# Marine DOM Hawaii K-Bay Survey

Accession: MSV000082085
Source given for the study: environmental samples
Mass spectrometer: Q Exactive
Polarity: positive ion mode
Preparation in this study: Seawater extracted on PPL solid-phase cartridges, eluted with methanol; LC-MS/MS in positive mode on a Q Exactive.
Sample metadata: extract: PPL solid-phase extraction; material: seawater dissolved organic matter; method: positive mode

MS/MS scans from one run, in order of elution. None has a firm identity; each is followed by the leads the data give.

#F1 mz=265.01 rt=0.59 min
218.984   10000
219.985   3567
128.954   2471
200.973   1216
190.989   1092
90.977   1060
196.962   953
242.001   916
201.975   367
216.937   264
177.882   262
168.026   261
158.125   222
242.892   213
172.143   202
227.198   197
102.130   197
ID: Likely inorganic or metal-containing ion.

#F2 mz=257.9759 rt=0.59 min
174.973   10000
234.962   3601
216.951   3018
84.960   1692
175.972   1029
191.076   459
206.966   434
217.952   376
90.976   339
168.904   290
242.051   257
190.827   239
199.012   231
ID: Likely inorganic or metal-containing ion.

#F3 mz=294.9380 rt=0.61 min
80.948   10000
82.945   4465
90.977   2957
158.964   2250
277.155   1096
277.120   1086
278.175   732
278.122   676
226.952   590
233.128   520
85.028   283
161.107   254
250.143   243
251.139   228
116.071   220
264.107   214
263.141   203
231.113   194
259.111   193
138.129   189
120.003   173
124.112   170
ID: Likely inorganic or metal-containing ion.

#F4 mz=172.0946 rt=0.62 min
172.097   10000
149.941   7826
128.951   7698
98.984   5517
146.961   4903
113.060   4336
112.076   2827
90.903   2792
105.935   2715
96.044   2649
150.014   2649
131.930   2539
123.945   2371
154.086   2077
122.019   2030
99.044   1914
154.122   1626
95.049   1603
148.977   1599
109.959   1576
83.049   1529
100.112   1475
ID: By mass alone: 100.112 C6H14N+, 96.044 C5H6NO+.

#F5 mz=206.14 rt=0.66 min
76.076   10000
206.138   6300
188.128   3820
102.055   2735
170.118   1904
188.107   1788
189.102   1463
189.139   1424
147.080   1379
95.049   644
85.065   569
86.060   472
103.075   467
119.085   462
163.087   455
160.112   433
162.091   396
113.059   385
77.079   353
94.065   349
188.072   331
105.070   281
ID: By mass alone: 102.055 C4H8NO2+, 85.065 C5H9O+, 76.076 C3H10NO+.

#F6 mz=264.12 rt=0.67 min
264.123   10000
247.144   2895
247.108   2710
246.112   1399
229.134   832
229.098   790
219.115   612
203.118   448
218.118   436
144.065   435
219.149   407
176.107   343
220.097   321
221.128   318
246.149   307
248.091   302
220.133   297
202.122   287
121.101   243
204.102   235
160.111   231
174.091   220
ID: By mass alone: 144.065 C6H10NO3+, 121.101 C9H13+.

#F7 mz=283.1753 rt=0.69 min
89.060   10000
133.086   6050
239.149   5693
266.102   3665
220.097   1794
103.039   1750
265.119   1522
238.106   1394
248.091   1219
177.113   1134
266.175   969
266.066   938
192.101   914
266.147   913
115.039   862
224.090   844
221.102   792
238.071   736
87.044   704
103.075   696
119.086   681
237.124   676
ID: By mass alone: 89.060 C4H9O2+. Commonly read as 89.060 (polyethylene glycol unit), though other structures fit. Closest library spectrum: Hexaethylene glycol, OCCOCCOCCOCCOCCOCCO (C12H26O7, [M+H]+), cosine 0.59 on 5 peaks; too weak to name it.

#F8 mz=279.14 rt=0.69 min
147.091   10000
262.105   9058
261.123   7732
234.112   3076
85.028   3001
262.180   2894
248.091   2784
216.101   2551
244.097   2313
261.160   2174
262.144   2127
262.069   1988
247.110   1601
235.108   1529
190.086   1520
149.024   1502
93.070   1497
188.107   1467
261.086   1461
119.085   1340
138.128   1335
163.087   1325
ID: By mass alone: 119.085 C9H11+, 93.070 C7H9+, 85.028 C4H5O2+.

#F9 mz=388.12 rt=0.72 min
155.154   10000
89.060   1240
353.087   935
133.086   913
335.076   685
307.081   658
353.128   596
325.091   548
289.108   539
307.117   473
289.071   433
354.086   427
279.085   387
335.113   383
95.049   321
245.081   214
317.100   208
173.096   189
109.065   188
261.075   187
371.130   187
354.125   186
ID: By mass alone: 155.154 C9H19N2+, 89.060 C4H9O2+.

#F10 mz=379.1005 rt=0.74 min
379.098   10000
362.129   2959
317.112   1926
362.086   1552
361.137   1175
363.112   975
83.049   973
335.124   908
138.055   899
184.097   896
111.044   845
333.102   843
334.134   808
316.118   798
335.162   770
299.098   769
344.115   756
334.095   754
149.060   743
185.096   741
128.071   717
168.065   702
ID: By mass alone: 138.055 C7H8NO2+, 128.071 C6H10NO2+, 83.049 C5H7O+.

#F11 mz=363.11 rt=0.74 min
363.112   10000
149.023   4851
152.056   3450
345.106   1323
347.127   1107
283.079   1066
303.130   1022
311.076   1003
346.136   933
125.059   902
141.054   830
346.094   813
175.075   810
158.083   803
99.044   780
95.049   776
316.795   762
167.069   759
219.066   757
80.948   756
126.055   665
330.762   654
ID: By mass alone: 126.055 C6H8NO2+, 99.044 C5H7O2+.

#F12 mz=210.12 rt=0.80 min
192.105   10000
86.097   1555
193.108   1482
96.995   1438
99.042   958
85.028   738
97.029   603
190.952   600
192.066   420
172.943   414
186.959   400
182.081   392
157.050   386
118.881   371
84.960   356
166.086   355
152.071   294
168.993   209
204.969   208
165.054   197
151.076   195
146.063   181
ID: By mass alone: 86.097 C5H12N+, 85.028 C4H5O2+. Commonly read as 86.097 (leucine or isoleucine immonium), though other structures fit.

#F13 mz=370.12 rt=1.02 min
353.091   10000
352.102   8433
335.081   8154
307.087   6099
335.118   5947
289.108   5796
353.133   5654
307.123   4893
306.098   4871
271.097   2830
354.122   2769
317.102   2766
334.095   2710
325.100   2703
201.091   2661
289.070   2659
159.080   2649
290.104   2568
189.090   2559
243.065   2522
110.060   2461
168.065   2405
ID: By mass alone: 110.060 C6H8NO+.

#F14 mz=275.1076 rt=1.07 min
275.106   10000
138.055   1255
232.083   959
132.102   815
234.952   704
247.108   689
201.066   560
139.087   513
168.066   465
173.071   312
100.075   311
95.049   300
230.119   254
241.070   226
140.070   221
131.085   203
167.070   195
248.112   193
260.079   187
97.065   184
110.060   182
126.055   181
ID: Possibly a dimer of the ion at 138.055. By mass alone: 168.066 C8H10NO3+, 139.087 C7H11N2O+, 138.055 C7H8NO2+, 132.102 C6H14NO2+, 131.085 C10H11+, 110.060 C6H8NO+, 97.065 C6H9O+, 95.049 C6H7O+.

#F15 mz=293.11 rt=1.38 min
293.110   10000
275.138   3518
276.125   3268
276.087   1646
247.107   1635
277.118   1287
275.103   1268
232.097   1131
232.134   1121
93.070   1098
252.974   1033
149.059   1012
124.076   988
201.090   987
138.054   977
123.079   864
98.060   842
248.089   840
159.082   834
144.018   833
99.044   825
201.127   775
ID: By mass alone: 99.044 C5H7O2+, 98.060 C5H8NO+, 93.070 C7H9+.

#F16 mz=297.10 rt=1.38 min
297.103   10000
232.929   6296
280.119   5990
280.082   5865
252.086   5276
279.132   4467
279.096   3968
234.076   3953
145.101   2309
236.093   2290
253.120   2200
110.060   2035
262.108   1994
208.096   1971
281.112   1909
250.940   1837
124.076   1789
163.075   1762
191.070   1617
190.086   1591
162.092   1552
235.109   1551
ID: By mass alone: 145.101 C11H13+, 124.076 C7H10NO+, 110.060 C6H8NO+.

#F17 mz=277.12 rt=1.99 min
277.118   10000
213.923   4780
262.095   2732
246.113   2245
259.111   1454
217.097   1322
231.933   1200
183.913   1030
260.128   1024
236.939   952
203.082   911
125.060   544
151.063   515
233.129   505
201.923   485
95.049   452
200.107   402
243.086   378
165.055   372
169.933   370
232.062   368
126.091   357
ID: By mass alone: 125.060 C7H9O2+, 95.049 C6H7O+.

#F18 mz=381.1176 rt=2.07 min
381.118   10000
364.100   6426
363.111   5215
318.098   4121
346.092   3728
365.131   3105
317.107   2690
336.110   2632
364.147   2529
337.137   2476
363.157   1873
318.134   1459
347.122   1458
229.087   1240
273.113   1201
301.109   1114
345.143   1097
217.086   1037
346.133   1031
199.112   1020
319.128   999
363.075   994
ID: Not annotated.

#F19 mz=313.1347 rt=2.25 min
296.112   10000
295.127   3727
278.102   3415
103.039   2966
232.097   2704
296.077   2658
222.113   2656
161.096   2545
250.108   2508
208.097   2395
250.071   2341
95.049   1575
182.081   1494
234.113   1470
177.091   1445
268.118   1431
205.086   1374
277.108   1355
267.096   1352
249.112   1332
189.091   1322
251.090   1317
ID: By mass alone: 103.039 C4H7O3+, 95.049 C6H7O+.

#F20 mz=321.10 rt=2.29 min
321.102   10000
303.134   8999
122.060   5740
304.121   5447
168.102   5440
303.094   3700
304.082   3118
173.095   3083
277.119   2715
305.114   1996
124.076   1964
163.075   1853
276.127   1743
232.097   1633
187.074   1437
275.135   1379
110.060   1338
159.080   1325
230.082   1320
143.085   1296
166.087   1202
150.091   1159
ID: By mass alone: 124.076 C7H10NO+, 110.060 C6H8NO+.

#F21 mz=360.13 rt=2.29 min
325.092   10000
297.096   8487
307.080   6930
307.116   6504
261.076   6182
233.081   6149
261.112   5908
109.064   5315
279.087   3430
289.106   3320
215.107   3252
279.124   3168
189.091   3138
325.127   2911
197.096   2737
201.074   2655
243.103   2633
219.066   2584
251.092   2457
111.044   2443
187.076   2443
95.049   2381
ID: By mass alone: 111.044 C6H7O2+.

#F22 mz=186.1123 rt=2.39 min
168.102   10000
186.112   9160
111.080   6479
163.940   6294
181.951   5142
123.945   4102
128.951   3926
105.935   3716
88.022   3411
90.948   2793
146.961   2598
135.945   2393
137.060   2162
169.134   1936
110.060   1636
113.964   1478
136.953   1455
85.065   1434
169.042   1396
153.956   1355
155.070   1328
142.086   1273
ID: By mass alone: 142.086 C7H12NO2+, 110.060 C6H8NO+, 85.065 C5H9O+.
